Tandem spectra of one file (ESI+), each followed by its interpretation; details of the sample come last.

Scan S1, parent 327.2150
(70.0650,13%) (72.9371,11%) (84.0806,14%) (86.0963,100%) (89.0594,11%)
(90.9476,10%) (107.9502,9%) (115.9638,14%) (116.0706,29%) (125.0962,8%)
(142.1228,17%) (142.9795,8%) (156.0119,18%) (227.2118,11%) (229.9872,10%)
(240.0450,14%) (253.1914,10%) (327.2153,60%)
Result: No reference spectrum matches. No formula scored well. By mass alone: 142.1228 C8H16NO+, 125.0962 C8H13O+, 116.0706 C5H10NO2+, 89.0594 C4H9O2+, 86.0963 C5H12N+, 84.0806 C5H10N+, 70.0650 C4H8N+. Retention time: 433 s.

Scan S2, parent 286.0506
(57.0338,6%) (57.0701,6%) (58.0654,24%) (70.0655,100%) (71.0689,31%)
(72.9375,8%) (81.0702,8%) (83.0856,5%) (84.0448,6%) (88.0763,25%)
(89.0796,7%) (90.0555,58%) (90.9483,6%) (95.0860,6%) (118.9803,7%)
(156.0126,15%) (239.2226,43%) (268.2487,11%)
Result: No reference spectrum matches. No formula scored well. By mass alone: 95.0860 C7H11+, 90.0555 C3H8NO2+, 88.0763 C4H10NO+, 84.0448 C4H6NO+, 83.0856 C6H11+, 81.0702 C6H9+, 70.0655 C4H8N+, 58.0654 C3H8N+, 57.0701 C4H9+, 57.0338 C3H5O+. Retention time: 433 s.

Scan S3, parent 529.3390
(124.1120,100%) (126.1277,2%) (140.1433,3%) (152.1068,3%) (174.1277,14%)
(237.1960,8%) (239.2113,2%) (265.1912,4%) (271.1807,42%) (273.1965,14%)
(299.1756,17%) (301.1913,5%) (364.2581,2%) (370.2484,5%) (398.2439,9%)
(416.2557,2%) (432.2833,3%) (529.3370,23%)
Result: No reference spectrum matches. Formula candidates: C29H45N4O5+ (97% of fragment height). By mass alone: 174.1277 C12H16N+, 124.1120 C8H14N+. Retention time: 434 s.

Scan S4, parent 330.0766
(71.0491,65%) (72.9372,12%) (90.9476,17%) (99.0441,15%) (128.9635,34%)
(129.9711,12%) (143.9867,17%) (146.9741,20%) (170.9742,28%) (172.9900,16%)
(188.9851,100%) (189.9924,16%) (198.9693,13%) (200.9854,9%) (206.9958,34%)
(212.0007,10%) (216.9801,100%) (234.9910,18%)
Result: Reads as iron adduct ion (FeC13H22O6+). Retention time: 438 s.

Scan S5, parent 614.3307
(89.0603,6%) (116.0706,27%) [C5H10NO2+] (133.0863,4%) (176.0461,9%) [C8H6N3O2+] (183.1496,100%) [C10H19N2O+]
(194.0562,27%) [C8H8N3O3+] (211.1446,60%) [C11H19N2O2+] (229.1559,5%) (261.1354,77%) [C13H17N4O2+] (289.1310,50%)
(326.2084,31%) (386.1841,10%) (485.2386,4%) [C25H33N4O6+] (545.5724,4%) (597.1609,5%)
Result: Tentative composition C30H44N7O7+. Retention time: 439 s.

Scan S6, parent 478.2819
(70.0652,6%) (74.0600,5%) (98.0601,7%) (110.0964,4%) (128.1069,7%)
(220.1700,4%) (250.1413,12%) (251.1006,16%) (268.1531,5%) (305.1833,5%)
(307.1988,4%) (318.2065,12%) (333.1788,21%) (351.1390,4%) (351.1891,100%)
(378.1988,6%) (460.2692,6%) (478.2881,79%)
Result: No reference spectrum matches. No formula scored well. By mass alone: 128.1069 C7H14NO+, 98.0601 C5H8NO+, 74.0600 C3H8NO+, 70.0652 C4H8N+. Retention time: 439 s.

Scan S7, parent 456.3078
(86.0600,100%) [C4H8NO+] (97.1012,4%) (123.0917,9%) [C7H11N2+] (124.0758,3%) (125.0961,10%) [C8H13O+]
(152.0708,6%) [C8H10NO2+] (167.0819,3%) (168.1385,3%) (169.0973,53%) [C8H13N2O2+] (193.0974,3%)
(195.0764,6%) [C9H11N2O3+] (208.1336,11%) [C12H18NO2+] (210.1492,82%) [C12H20NO2+] (226.1443,4%) [C12H20NO3+] (228.1598,2%)
(275.1761,5%) (293.1868,18%) [C16H25N2O3+] (311.1970,76%) [C16H27N2O4+]
Result: Tentative composition C23H42N3O6+. Retention time: 440 s.

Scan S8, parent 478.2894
(159.0258,6%) [C4H8NaO5+] (250.1421,18%) [C12H21NNaO3+] (251.1013,16%) [C10H16N2NaO4+] (268.1527,8%) [C12H23NNaO4+] (307.2009,8%) [C17H27N2O3+]
(333.1802,28%) (351.1905,100%) (351.2338,8%) (478.2914,74%) [precursor]
Result: Tentative composition C23H41N3NaO6+. This ion alone may not settle the call. Retention time: 441 s.

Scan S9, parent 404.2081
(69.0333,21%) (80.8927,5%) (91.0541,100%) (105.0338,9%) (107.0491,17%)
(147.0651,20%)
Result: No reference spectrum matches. Formula candidates: C22H30NO6+ (92% of fragment height). Under C22H30NO6+: fragment formulas: 147.0651 C6H11O4+, 107.0491 C7H7O+, 105.0338 C7H5O+, 91.0541 C7H7+, 69.0333 C4H5O+. Retention time: 441 s.

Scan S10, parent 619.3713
(86.0601,38%) [C4H8NO+] (100.1121,22%) [C6H14N+] (123.0918,3%) (125.0960,4%) (169.0972,23%) [C8H13N2O2+]
(182.0811,3%) (183.1494,2%) (208.1332,6%) [C12H18NO2+] (210.1490,48%) [C12H20NO2+] (226.1440,3%)
(275.1750,3%) (293.1863,17%) [C16H25N2O3+] (296.1971,3%) (309.1809,15%) [C16H25N2O4+] (311.1967,100%) [C16H27N2O4+]
(438.2959,9%) [C23H40N3O5+]
Result: Tentative composition C32H51N4O8+. Retention time: 442 s.

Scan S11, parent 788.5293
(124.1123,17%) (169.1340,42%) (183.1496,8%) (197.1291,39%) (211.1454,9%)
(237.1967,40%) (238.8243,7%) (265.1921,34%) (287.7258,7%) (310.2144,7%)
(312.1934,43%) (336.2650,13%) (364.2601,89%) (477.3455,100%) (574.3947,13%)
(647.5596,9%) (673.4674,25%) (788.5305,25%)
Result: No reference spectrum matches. No formula scored well. By mass alone: 169.1340 C9H17N2O+, 124.1123 C8H14N+. Retention time: 442 s.

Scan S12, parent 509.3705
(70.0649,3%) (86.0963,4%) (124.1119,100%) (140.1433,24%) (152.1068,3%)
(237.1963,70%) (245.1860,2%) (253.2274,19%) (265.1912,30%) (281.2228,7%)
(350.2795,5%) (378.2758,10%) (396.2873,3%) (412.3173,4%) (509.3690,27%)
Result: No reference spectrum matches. Formula candidates: C27H49N4O5+ (98% of fragment height). By mass alone: 140.1433 C9H18N+, 124.1119 C8H14N+. Retention time: 443 s.

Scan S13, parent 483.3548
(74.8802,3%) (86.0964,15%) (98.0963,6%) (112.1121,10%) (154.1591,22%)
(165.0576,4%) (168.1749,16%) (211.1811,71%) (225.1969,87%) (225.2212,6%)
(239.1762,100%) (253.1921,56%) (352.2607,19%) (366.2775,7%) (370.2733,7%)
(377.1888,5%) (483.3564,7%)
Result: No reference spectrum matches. Formula candidates: C25H47N4O5+ (94% of fragment height). By mass alone: 168.1749 C11H22N+, 154.1591 C10H20N+, 112.1121 C7H14N+, 98.0963 C6H12N+, 86.0964 C5H12N+. Retention time: 445 s.

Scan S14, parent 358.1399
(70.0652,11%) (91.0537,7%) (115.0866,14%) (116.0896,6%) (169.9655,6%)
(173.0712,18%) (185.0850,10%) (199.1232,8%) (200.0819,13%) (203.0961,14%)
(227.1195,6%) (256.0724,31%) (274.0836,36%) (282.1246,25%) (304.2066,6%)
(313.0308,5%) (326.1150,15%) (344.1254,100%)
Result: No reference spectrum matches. Formula candidates: C18H20N3O5+ (70% of fragment height). The first would be C18H19N3O5 as [M+H]+. Under C18H20N3O5+: fragments: 344.1254 C17H18N3O5+, 326.1150 C17H16N3O4+, 282.1246 C16H16N3O2+, 256.0724 C13H10N3O3+, 200.0819 C11H10N3O+, 199.1232 C13H15N2+, 173.0712 C10H9N2O+, 115.0866 C5H11N2O+, 91.0537 C7H7+, 70.0652 C4H8N+. Retention time: 446 s.

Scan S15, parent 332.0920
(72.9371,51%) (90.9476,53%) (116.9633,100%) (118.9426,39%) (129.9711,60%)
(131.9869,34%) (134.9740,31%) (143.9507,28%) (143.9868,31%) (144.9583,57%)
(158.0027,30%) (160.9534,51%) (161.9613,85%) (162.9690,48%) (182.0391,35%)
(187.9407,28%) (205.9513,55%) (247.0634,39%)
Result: Reads as iron adduct ion (FeC13H24O6+). Retention time: 447 s.

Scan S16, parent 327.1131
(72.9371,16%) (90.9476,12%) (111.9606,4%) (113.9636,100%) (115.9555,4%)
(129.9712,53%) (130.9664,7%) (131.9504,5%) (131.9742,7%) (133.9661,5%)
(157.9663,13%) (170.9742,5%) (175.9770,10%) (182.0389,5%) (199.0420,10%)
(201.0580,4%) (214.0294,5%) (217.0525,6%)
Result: Reads as iron adduct ion (FeC14H25NO4+). Retention time: 447 s.

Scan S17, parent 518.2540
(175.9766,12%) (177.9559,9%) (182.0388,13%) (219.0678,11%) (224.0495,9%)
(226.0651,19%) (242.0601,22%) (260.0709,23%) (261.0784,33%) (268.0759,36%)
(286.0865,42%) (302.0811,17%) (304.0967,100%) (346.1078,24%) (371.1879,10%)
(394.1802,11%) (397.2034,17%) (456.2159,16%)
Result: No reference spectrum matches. Formula candidates: C23H40N3O8S+ (100% of fragment height). Retention time: 448 s.

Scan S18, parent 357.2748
(70.0650,51%) [C4H8N+] (71.0683,13%) (115.0865,100%) [C5H11N2O+] (116.0704,14%) [C5H10NO2+] (116.0899,34%)
(117.0737,5%) (131.0003,6%) (156.9794,7%) (158.9950,5%) (170.9948,7%)
(173.0108,26%) (174.9902,11%) (202.0140,7%) (231.0166,5%) (273.0636,7%)
(287.0791,5%) (315.1109,7%) (335.1383,7%)
Result: C19H37N2O4+; most likely C19H36N2O4 as [M+H]+. No structure assigned. Class: Carboxylic acids and derivatives. A better scan would help confirm this. Retention time: 450 s.

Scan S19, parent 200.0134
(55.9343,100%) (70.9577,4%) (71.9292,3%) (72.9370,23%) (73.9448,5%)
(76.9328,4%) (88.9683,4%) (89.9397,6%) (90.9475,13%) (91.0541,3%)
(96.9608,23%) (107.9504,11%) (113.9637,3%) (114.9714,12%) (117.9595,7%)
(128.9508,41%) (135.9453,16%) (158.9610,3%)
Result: Reads as inorganic or metal-containing ion. Retention time: 451 s.

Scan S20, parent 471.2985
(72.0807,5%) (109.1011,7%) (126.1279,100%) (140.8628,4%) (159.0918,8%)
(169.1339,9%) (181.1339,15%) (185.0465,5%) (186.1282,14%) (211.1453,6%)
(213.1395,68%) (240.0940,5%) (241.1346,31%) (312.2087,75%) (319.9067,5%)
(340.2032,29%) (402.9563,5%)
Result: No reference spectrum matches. No formula scored well. By mass alone: 169.1339 C9H17N2O+, 159.0918 C10H11N2+, 126.1279 C8H16N+, 109.1011 C8H13+, 72.0807 C4H10N+. Retention time: 454 s.

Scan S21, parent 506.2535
(69.0698,8%) [C5H9+] (81.0698,10%) [C6H9+] (83.0855,24%) [C6H11+] (97.1011,22%) [C7H13+] (116.0165,28%) [C4H6NOS+]
(121.1012,10%) [C9H13+] (129.0659,8%) [C5H9N2O2+] (144.0114,31%) [C5H6NO2S+] (162.0220,100%) [C5H8NO3S+] (163.1482,17%) [C12H19+]
(181.1588,83%) [C12H21O+] (256.1731,34%) [C14H26NOS+] (274.1839,81%) [C14H28NO2S+] (284.1681,10%) [C15H26NO2S+] (342.1729,10%) [C17H28NO4S+]
(360.1836,11%) [C17H30NO5S+] (377.2112,42%) [C17H33N2O5S+] (431.2202,9%) [C20H35N2O6S+ (loss of C2H5NO2)]
Result: C22H40N3O8S+; most likely C22H39N3O8S as [M+H]+. No structure assigned. Class: Carboxylic acids and derivatives. Retention time: 456 s.

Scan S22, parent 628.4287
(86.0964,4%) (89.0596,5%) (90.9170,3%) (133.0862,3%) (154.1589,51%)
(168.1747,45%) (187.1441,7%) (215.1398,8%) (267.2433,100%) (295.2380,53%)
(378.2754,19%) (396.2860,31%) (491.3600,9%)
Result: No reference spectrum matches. No formula scored well. By mass alone: 168.1747 C11H22N+, 154.1589 C10H20N+. Retention time: 456 s.

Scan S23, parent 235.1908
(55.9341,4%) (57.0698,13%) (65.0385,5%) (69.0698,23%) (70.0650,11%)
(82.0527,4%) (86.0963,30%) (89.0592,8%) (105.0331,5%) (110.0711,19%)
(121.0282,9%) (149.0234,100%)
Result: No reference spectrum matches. No formula scored well. By mass alone: 110.0711 C5H8N3+, 89.0592 C4H9O2+, 86.0963 C5H12N+, 70.0650 C4H8N+, 57.0698 C4H9+. Retention time: 458 s.

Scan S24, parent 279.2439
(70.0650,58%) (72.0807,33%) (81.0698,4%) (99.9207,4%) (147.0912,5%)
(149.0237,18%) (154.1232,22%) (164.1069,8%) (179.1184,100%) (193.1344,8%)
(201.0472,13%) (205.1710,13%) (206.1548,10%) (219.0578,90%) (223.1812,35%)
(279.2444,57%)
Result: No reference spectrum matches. No formula scored well. Mass differences fit C4H8 to 223.1812. By mass alone: 154.1232 C9H16NO+, 72.0807 C4H10N+, 70.0650 C4H8N+. Retention time: 461 s.

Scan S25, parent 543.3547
(86.0962,2%) (124.1118,100%) [C8H14N+] (140.1431,12%) [C9H18N+] (152.1073,3%) (174.1276,10%) [C12H16N+]
(237.1961,32%) [C14H25N2O+] (253.2276,4%) [C15H29N2O+] (265.1908,11%) [C15H25N2O2+] (271.1805,25%) [C17H23N2O+] (287.2121,10%) [C18H27N2O+]
(299.1755,9%) [C18H23N2O2+] (315.2071,3%) (378.2743,4%) (384.2636,3%) (412.2593,6%) [C24H34N3O3+]
(446.3026,4%) (543.3530,24%) [precursor]
Result: Tentative composition C30H47N4O5+. Retention time: 465 s.

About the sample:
Sample origin: Burkholderia
MS platform: Orbitrap ID-X
Preparation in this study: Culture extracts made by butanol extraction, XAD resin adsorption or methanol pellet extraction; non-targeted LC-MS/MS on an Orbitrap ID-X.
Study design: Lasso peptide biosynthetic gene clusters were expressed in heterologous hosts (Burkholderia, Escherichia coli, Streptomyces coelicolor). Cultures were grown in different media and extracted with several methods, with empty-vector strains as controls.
Run details: medium: M20; method: Orbitrap ID-X LC-MS/MS; extract: butanol
Project: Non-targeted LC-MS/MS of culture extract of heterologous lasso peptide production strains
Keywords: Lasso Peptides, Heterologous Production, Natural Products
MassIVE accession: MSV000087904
